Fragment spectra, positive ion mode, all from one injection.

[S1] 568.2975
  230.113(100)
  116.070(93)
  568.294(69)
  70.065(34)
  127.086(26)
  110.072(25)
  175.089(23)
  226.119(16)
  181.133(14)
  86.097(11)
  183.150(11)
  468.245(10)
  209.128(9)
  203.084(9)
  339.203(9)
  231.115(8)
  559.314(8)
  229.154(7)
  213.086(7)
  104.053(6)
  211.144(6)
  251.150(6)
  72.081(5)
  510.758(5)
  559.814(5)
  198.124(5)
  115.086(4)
By mass alone: 127.086 C6H11N2O+, 116.070 C5H10NO2+, 86.097 C5H12N+, 72.081 C4H10N+, 70.065 C4H8N+. Retention 6.1 min.

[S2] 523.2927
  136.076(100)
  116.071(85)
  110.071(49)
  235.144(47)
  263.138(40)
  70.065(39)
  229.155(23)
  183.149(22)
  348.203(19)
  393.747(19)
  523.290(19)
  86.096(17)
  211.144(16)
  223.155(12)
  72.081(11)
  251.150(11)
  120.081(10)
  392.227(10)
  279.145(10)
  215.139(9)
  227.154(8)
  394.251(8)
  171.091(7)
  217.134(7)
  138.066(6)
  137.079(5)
By mass alone: 138.066 C6H8N3O+, 136.076 C8H10NO+, 116.071 C5H10NO2+, 110.071 C5H8N3+, 86.096 C5H12N+, 72.081 C4H10N+, 70.065 C4H8N+. Retention 6.3 min.

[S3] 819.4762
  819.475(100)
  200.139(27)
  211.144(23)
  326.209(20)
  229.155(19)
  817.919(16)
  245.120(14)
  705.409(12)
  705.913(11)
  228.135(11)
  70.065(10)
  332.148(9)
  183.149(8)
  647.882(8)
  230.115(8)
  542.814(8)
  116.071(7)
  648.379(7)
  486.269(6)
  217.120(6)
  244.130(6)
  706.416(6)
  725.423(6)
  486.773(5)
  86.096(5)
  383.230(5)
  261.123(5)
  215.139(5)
By mass alone: 116.071 C5H10NO2+, 86.096 C5H12N+, 70.065 C4H8N+. Retention 6.7 min.

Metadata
Mass spectrometer: impact II
Study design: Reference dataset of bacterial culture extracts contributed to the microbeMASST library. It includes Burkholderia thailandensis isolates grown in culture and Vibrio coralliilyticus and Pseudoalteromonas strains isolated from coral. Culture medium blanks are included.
Sample: extract: ethyl acetate (100%); material: LB culture medium; run type: medium control; medium: LB
